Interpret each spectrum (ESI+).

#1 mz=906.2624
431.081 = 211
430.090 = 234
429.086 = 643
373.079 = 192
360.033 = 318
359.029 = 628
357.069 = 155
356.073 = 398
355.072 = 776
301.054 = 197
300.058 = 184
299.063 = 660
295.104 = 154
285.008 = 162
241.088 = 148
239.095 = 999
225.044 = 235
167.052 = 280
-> Likely siloxane background ion. (p = 0.95). It comes off at 11.6 min.

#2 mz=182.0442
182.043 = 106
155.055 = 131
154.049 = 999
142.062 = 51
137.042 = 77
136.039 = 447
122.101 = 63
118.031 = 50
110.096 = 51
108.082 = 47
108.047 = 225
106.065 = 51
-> Precursor loses CO to 154.049, CH2O2 to 136.039. Best ion formula, uncertain: C8H8NO4+. This spectrum alone may not be enough to confirm it. (p = 0.81). It comes off at 12.3 min.

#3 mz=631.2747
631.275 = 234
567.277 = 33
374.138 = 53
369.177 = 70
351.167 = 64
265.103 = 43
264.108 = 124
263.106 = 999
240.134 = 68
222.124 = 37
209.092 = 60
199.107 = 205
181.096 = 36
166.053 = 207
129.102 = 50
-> C26H43N6O10S+; most likely C26H42N6O10S as [M+H]+. No structure assigned. (p = 0.89). It comes off at 1.8 min.
Chance of each structure for C26H42N6O10S [M+H]+: CS(=O)CCC(NC(=O)C1CCCN1C(=O)C(CCC(=O)O)NC(=O)C(CCCCN)NC(=O)C1CCC(=O)N1)C(=O)O (in silico) 21% | other 79%

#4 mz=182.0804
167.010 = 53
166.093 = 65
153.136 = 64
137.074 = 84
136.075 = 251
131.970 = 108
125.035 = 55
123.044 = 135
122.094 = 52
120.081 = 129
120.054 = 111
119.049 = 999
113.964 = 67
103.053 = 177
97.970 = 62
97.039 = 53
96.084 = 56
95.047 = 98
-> Precursor loses CH2O2 to 136.075. Likely Tyrosine, NC(Cc1ccc(O)cc1)C(=O)O (C9H11NO3, [M+H]+). This scan alone may not settle the call. (p = 0.88). It comes off at 2.2 min.
Chance of each structure for C9H11NO3 [M+H]+: Tyrosine, NC(Cc1ccc(O)cc1)C(=O)O 88% | other 12%

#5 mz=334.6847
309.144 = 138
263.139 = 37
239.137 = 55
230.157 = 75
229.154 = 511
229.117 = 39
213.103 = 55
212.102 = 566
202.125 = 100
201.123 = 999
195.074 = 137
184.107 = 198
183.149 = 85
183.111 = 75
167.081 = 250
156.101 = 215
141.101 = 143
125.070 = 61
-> Unknown. It comes off at 4.6 min.

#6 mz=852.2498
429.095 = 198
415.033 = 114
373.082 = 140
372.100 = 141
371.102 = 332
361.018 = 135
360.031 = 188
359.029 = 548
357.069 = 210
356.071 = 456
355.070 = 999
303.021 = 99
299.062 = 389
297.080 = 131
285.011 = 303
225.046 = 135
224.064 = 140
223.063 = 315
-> Likely siloxane background ion. (p = 0.95). It comes off at 11.7 min.

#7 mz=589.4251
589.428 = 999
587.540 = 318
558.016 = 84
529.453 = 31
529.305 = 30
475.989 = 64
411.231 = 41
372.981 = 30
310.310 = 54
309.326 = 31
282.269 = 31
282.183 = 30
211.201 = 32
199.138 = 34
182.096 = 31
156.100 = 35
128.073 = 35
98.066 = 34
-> Best ion formula, uncertain: C30H62NaO9+. Another ion of the same compound would help confirm this. It comes off at 9.8 min.

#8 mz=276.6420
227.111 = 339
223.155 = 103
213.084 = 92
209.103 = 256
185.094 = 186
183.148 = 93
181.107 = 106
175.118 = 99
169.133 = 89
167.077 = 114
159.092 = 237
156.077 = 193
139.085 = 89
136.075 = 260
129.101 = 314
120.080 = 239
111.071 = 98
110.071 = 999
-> Not annotated. It comes off at 3.8 min.

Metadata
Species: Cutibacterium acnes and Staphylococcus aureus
MS platform: maXis
Study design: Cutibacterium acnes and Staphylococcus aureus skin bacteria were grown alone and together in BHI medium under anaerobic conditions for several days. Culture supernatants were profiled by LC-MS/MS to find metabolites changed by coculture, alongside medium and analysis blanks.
Run details: time: day 9; treatment: coculture; strain: KPA171202 and JE2; material: culture supernatant; extract: methanol-water (4:1); medium: BHI broth, anaerobic
Data set: C.acnes and S.aureus BHI coculture
MassIVE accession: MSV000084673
